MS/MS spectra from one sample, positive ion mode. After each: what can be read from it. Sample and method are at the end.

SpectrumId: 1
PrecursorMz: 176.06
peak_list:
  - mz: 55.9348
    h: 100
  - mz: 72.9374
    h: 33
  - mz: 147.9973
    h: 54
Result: Likely inorganic or metal-containing ion. This scan alone may not settle the call. Eluted at 376 s.

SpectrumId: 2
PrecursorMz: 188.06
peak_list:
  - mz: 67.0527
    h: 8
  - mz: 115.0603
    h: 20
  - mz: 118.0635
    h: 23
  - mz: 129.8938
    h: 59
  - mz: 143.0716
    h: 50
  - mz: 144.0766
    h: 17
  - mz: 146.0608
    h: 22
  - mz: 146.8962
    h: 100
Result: Likely inorganic or metal-containing ion. This scan alone may not settle the call. Eluted at 376 s.

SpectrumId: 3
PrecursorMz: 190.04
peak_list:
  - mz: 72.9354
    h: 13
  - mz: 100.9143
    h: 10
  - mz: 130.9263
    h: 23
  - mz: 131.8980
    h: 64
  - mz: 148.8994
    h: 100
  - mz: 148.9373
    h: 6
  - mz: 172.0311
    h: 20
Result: Likely inorganic or metal-containing ion. Eluted at 376 s.

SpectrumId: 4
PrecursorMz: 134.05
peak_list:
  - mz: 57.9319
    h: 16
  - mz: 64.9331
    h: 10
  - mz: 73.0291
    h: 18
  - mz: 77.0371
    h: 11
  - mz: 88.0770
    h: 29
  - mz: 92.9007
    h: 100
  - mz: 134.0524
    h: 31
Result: Likely inorganic or metal-containing ion. This scan alone may not settle the call. Eluted at 376 s.

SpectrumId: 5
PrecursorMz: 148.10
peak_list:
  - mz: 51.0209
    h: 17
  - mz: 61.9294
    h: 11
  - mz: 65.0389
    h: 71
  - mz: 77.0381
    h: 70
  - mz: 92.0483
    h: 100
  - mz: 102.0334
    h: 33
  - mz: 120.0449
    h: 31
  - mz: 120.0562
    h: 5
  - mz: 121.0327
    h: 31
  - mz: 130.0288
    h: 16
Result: Likely inorganic or metal-containing ion. This scan alone may not settle the call. Eluted at 376 s.

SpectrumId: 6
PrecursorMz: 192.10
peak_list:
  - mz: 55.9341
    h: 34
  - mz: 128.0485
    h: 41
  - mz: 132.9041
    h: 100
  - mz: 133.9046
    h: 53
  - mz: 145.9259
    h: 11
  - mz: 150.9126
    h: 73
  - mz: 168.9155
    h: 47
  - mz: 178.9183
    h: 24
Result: Likely inorganic or metal-containing ion. This scan alone may not settle the call. The spectrum may be mixed. Eluted at 376 s.

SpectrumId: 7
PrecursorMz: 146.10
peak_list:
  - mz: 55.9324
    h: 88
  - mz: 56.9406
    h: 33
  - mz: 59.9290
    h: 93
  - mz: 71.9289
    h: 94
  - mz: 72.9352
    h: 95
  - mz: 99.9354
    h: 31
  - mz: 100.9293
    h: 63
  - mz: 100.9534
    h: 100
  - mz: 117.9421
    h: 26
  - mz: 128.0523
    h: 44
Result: Likely inorganic or metal-containing ion. Eluted at 377 s.

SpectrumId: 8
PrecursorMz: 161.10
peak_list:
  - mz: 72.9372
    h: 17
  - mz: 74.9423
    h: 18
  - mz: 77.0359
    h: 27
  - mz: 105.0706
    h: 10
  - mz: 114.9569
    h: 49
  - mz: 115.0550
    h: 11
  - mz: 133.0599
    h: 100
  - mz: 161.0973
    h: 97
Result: Likely inorganic or metal-containing ion. This scan alone may not settle the call. Eluted at 377 s.

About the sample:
Organism: Mus musculus
Acquired on: ABI Sciex 5600 TripleTOF
Run details: material: serum; treatment: none (chow diet); genotype: Ahr heterozygous (Ahr+/-); chromatography: Reversed phase; ACQUITY UPLC BEH C18 (100 x 2.1mm,1.7um)
Title: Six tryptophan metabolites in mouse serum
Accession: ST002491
